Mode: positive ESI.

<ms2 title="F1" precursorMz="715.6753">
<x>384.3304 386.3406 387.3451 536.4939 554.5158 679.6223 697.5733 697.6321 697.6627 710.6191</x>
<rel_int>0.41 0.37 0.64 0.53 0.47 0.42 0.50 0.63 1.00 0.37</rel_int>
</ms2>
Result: Tentative composition C44H88N2NaO3+. This ion alone may not settle the call. RT = 10.7 min.
Annotated peaks: 697.6627 C44H86N2NaO2+

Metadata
Source given for the study: unidentified soil organisms
Mass spectrometer: TripleTOF 5600
Method: positive mode, TripleTOF 5600
Material: soil
Dataset: Nitrogen deposition soil samples
Accession: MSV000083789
